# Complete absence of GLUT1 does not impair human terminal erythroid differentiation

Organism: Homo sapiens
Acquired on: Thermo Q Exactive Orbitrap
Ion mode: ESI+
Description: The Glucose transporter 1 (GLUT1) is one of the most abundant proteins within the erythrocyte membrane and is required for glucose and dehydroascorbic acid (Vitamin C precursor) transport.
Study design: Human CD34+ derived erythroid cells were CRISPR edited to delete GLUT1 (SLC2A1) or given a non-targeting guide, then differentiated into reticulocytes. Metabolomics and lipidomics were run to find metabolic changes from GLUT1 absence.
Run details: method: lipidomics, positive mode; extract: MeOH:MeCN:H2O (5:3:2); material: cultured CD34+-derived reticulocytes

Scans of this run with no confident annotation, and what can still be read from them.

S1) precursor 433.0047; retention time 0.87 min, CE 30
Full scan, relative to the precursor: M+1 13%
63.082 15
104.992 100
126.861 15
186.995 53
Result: Probably not a sample metabolite as such: salt cluster ion, C10H15O10Na6+. A better scan would help confirm this. Estimated probability 0.85.

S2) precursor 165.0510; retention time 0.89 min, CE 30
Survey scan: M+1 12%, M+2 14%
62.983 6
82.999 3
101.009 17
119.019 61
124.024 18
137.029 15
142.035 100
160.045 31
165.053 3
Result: Probably not a sample metabolite as such: magnesium adduct ion, MgC6H9N2O2+. Estimated probability 0.94.

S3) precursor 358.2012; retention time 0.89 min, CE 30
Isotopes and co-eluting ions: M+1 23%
92.104 18
115.859 11
135.080 22 C9H11O+
161.096 23 C11H13O+ (loss of C10H15NO3)
179.152 12
181.786 12
191.106 100 C12H15O2+ (loss of C9H13NO2)
Result: Ion formula C21H28NO4+; adduct and structure open. A better scan would help confirm this. Estimated probability 0.95.

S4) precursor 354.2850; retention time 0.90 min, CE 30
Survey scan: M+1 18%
59.050 15 C3H7O+
60.992 8 CHO3+
92.100 12
92.105 13
103.076 100 C5H11O2+
286.995 11
Result: Ion formula probably C17H40NO6+. Class: Organooxygen compounds. Estimated probability 0.71.
Candidates for C17H36O6 [M+NH4]+, with the chance of each: CCCCCCOCCOCCOCCOCCOCCOC, p=0.11 | 1,7-bis[2-(2-methoxyethoxy)ethoxy]heptane, COCCOCCOCCCCCCCOCCOCCOC, p=0.03 | other, p=0.86

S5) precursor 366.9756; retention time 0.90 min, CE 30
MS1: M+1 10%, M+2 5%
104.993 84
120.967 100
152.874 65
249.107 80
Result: Probably not a sample metabolite as such: salt cluster ion, C6H12O10PNa4+. A better scan would help confirm this. Estimated probability 0.84.

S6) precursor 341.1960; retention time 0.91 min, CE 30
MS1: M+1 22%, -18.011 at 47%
71.978 26
92.103 32
107.050 45 C7H7O+
149.060 64 C9H9O2+ (loss of C9H20O4)
163.111 50 C11H15O+ (loss of C7H14O5)
167.918 28
173.096 64 C12H13O+ (loss of C6H16O5)
267.123 84 C14H19O5+ (loss of C4H10O)
287.757 30
299.061 100
Result: C18H29O6+; most likely C18H28O6 as [M+H]+. No structure assigned. Class: Benzene and substituted derivatives. A better scan would help confirm this. Estimated probability 0.93.
Candidates for C18H28O6 [M+H]+, with the chance of each: CC(C)(C)c1cc(CCC(=O)OCC(CO)(CO)CO)ccc1O (in silico), p=0.19 | other, p=0.81

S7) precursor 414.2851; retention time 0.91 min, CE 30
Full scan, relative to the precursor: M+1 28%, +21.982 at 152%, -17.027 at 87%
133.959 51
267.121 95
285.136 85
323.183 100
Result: Ion formula probably C22H40NO6+. This ion alone may not settle the call. Much of the strong signal is not assigned to this ion.

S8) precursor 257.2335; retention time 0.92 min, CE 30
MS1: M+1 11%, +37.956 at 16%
84.081 53 C5H10N+ (loss of C8H19N3O)
84.925 19
92.103 30
100.076 83 C5H10NO+ (loss of C8H19N3)
169.133 100 C9H17N2O+ (loss of C4H12N2)
171.150 22 C9H19N2O+ (loss of C4H10N2)
Result: C13H29N4O+; most likely C13H28N4O as [M+H]+. No structure assigned. Estimated probability 0.72.

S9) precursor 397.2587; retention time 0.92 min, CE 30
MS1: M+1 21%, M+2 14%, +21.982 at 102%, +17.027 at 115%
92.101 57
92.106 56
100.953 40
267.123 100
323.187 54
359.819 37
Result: Ion formula probably C22H37O6+. Much of the strong signal is not assigned to this ion.

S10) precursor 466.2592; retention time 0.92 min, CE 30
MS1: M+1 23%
135.080 62 C9H11O+
191.106 100 C12H15O2+
213.860 43
282.791 40
Result: C28H36NO5+; most likely C28H32O5 as [M+NH4]+. No structure assigned. A better scan would help confirm this. Estimated probability 0.87.
Candidates for C28H32O5 [M+NH4]+, with the chance of each: CC(C)(c1ccc(OCC(O)COCc2ccccc2)cc1)c1ccc(OCC2CO2)cc1 (in silico), p=0.16 | other, p=0.84

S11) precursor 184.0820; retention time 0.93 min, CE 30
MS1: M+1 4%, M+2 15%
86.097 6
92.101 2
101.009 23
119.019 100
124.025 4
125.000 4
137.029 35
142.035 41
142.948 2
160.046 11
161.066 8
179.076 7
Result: Probably not a sample metabolite as such: magnesium adduct ion, MgC7H14NO3+. Estimated probability 0.67.

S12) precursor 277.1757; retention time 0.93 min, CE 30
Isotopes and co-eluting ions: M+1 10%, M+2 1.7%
77.110 7
94.962 6
100.076 30 C5H10NO+ (loss of C7H15NO4)
112.076 7 C6H10NO+ (loss of C6H15NO4)
112.896 8
130.086 27 C6H12NO2+ (loss of C6H13NO3)
149.024 10 C8H5O3+ (loss of C4H20N2O2)
174.112 76 C8H16NO3+ (loss of C4H9NO2)
277.176 100 C12H25N2O5+ (precursor)
Result: Ion formula probably C12H25N2O5+. Estimated probability 0.81.

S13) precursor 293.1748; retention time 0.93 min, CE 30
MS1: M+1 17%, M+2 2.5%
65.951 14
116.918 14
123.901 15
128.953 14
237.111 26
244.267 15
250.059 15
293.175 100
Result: Ion formula C17H25O4+; adduct and structure open. A better scan would help confirm this.

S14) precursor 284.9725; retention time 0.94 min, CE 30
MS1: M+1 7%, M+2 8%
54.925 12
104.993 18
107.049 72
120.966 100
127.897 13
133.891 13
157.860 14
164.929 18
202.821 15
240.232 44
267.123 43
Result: Probably not a sample metabolite as such: salt cluster ion, C6H9O6Na3K+. A better scan would help confirm this. Estimated probability 0.92.

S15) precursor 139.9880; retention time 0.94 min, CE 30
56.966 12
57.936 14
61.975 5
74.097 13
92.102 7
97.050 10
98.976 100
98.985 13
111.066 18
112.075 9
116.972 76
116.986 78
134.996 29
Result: Reads as inorganic or metal-containing ion. Estimated probability 0.80. The spectrum may be mixed.

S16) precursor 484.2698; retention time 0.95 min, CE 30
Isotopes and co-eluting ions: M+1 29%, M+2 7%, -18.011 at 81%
59.892 19
71.077 20
135.081 55 C9H11O+
199.133 25 C11H19O3+
209.117 100 C12H17O3+
Result: Ion formula probably C28H38NO6+. This ion alone may not settle the call. Estimated probability 0.51.
